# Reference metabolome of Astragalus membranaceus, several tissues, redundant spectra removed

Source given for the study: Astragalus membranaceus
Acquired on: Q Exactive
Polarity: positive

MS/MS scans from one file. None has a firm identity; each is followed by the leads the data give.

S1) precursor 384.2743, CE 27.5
80.049(106)(C5H6N+)  192.138(76)(C12H18NO+)  194.153(35)  264.232(91)(C17H30NO+)  274.217(45)(C18H28NO+)  292.227(999)(C18H30NO2+ loss of C3H8O3)  310.238(34)  366.097(42)  366.271(39)  384.276(847)(C21H38NO5+ (precursor))
Result: Ion C21H38NO5+, likely [M+H]+ of C21H37NO5; structure open.

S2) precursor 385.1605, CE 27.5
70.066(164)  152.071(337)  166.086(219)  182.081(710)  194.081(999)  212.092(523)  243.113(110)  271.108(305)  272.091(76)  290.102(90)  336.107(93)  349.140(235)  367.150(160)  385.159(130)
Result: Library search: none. Tentative formulas, best first: C17H25N2O8+ 0.81. If right, neutral C17H24N2O8, [M+H]+. Assuming C17H25N2O8+: peaks explained: 367.150 C17H23N2O7+, 349.140 C17H21N2O6+, 336.107 C16H18NO7+, 290.102 C15H16NO5+, 271.108 C15H15N2O3+, 243.113 C14H15N2O2+, 212.092 C10H14NO4+, 194.081 C10H12NO3+, 182.081 C9H12NO3+, 166.086 C9H12NO2+, 152.071 C8H10NO2+, 70.066 C4H8N+. Losses from the precursor: H2O to 367.150, 2 H2O to 349.140, C8H13NO5 to 182.081.

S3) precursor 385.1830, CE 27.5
85.029(5)(C4H5O2+)  125.071(8)  137.060(5)(C8H9O2+)  177.054(18)(C10H9O3+)  201.055(6)(C12H9O3+)  203.053(9)(C6H12NaO6+)  205.159(5)(C14H21O+)  223.059(32)  223.130(39)(C11H20NaO3+)  385.183(999)(C17H30NaO8+ (precursor))
Result: Best ion formula, uncertain: C17H30NaO8+.

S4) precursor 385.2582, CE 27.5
55.055(52)(C4H7+)  67.055(46)(C5H7+)  69.071(55)(C5H9+)  71.086(110)(C5H11+)  81.071(54)(C6H9+)  83.086(50)(C6H11+)  93.070(39)  97.102(73)(C7H13+)  99.081(68)(C6H11O+)  275.201(57)(C18H27O2+)  293.211(999)(C18H29O3+ loss of C3H8O3)  367.248(471)(C21H35O5+ loss of H2O)
Result: Tentatively the lipid MG 18:3;O2 (C21H36O6, [M+H]+).

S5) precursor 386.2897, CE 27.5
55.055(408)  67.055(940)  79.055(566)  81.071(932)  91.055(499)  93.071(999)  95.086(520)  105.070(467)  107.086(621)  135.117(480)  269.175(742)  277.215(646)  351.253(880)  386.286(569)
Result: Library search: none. No confident formula. Losses from the precursor: H2O + NH3 to 351.253. Small ions: 135.117 C10H15+, 107.086 C8H11+, 105.070 C8H9+, 95.086 C7H11+, 93.071 C7H9+, 91.055 C7H7+, 81.071 C6H9+. Often a marker: 91.055 (benzyl or tropylium); isomers are possible.

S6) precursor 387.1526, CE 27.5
85.029(23)  86.097(40)(C5H12N+)  105.071(21)  137.060(24)(C8H9O2+)  206.042(592)(C8H9NNaO4+)  206.118(63)(C12H16NO2+)  207.122(77)  207.139(42)(C13H19O2+)  221.066(67)(C9H12NNaO4+•)  234.074(263)(C10H13NNaO4+)  281.093(62)(C16H13N2O3+)  309.088(73)  355.095(64)  387.154(999)(C18H24N2NaO6+ (precursor))
Result: Best ion formula, uncertain: C18H24N2NaO6+.

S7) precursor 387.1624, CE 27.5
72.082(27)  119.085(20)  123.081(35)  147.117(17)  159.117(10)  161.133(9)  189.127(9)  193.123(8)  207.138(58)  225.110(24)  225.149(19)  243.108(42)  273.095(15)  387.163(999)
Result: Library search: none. No confident formula. Losses from the precursor: C6H10O5 to 225.110. Small ions: 161.133 C12H17+, 159.117 C12H15+, 147.117 C11H15+, 123.081 C8H11O+, 119.085 C9H11+.

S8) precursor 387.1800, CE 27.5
105.070(999)(C8H9+)
Result: Best ion formula, uncertain: C22H27O6+.

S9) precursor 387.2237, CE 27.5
72.045(52)(C3H6NO+)  76.051(269)  81.034(136)(C5H5O+)  83.086(66)(C6H11+)  86.097(106)(C5H12N+)  95.050(62)(C6H7O+)  96.056(58)(C4H6N3+)  118.050(115)(C4H8NO3+)  160.072(205)(C5H10N3O3+)  175.111(51)(C12H15O+)  177.098(240)(C5H13N4O3+)  193.122(187)(C12H17O2+)  211.133(118)(C12H19O3+)  387.224(999)(C17H31N4O6+ (precursor))
Result: Best ion formula, uncertain: C17H31N4O6+.

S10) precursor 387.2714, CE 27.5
60.057(92)  70.066(599)(C4H8N+)  72.082(148)(C4H10N+)  88.076(51)(C4H10NO+)  112.087(179)(C5H10N3+)  115.087(46)(C5H11N2O+)  140.082(57)(C6H10N3O+)  157.108(72)(C6H13N4O+)  169.133(162)(C9H17N2O+)  211.155(321)(C10H19N4O+)  228.182(48)(C10H22N5O+)  257.161(99)(C11H21N4O3+)  274.188(125)(C11H24N5O3+)  387.271(999)(C17H35N6O4+ (precursor))
Result: Ion C17H35N6O4+, likely [M+H]+ of C17H34N6O4; structure open. Class: Polypeptides.
Ranked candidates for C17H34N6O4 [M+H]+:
Arg-Val-Ile, CCC(C)C(NC(=O)C(NC(=O)C(N)CCCN=C(N)N)C(C)C)C(=O)O 17%
Arg-Val-Leu, CC(C)CC(NC(=O)C(NC(=O)C(N)CCCN=C(N)N)C(C)C)C(=O)O 9%
none of these 74%

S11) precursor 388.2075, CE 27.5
56.050(438)(C3H6N+)  72.045(999)(C3H6NO+)  117.066(945)(C4H9N2O2+)  118.050(321)(C4H8NO3+)  135.076(557)(C4H11N2O3+)  147.117(624)(C11H15+)  161.056(311)(C5H9N2O4+)  165.127(381)(C11H17O+)  178.083(314)(C5H12N3O4+)  182.154(374)(C11H20NO+)  210.149(497)(C12H20NO2+)  309.181(661)(C16H25N2O4+ loss of CH5NO3)  327.191(733)(C16H27N2O5+ loss of CH3NO2)  345.202(426)(C16H29N2O6+ loss of HNCO)
Result: Best ion formula, uncertain: C17H30N3O7+.

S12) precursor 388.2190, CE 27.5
72.082(371)(C4H10N+)  83.061(465)(C4H7N2+)  84.045(989)(C4H6NO+)  86.097(999)(C5H12N+)  101.072(304)(C4H9N2O+)  120.045(663)(C7H6NO+)  128.082(358)(C5H10N3O+)  129.066(706)(C5H9N2O2+)  129.102(351)(C6H13N2O+)  147.076(341)(C5H11N2O3+)  197.129(261)(C10H17N2O2+)  240.097(318)(C10H14N3O4+)  370.209(616)(C16H28N5O5+ loss of H2O)  388.217(446)(C16H30N5O6+ (precursor))
Result: Tentatively Gln-Gln-Leu, CC(C)CC(NC(=O)C(CCC(N)=O)NC(=O)C(N)CCC(N)=O)C(=O)O or a related isomer (C16H29N5O6, [M+H]+). Class: Polypeptides.
Ranked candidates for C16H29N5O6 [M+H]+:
Gln-Gln-Leu, CC(C)CC(NC(=O)C(CCC(N)=O)NC(=O)C(N)CCC(N)=O)C(=O)O 43%
Gln-Gln-Ile, CCC(C)C(NC(=O)C(CCC(N)=O)NC(=O)C(N)CCC(N)=O)C(=O)O 10%
none of these 47%

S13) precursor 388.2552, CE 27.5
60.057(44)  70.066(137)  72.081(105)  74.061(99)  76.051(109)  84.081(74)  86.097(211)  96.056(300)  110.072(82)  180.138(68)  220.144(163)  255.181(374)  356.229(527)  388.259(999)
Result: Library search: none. Tentative formulas, best first: C17H34N5O5+ 0.80. If right, neutral C17H33N5O5, [M+H]+. Assuming C17H34N5O5+: fragments: 356.229 C16H30N5O4+, 255.181 C12H23N4O2+, 180.138 C11H18NO+, 110.072 C5H8N3+, 96.056 C4H6N3+, 86.097 C5H12N+, 84.081 C5H10N+, 74.061 C3H8NO+, 72.081 C4H10N+, 70.066 C4H8N+. Losses from the precursor: CH4O to 356.229.

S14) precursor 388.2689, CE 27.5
67.055(400)(C5H7+)  79.055(260)(C6H7+)  81.071(982)(C6H9+)  91.055(300)(C7H7+)  93.070(424)(C7H9+)  95.086(252)(C7H11+)  105.070(227)(C8H9+)  107.086(307)(C8H11+)  133.101(348)(C10H13+)  149.133(446)(C11H17+)  195.138(639)(C12H19O2+)  213.148(866)(C12H21O3+)  275.201(999)(C18H27O2+)  293.211(425)(C18H29O3+ loss of C2H9NO3)
Result: Ion C20H38NO6+, likely [M+NH4]+ of C20H34O6; structure open.

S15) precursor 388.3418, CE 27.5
71.086(72)(C5H11+)  99.081(47)(C6H11O+)  143.107(999)(C8H15O2+)  388.342(330)(C22H46NO4+ (precursor))
Result: Tentatively 2-hexanoyloxyethyl tetradecanoate, CCCCCCCCCCCCCC(=O)OCCOC(=O)CCCCC or a related isomer (C22H42O4, [M+NH4]+).
Ranked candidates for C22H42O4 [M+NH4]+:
2-hexanoyloxyethyl tetradecanoate, CCCCCCCCCCCCCC(=O)OCCOC(=O)CCCCC 41%
none of these 59%
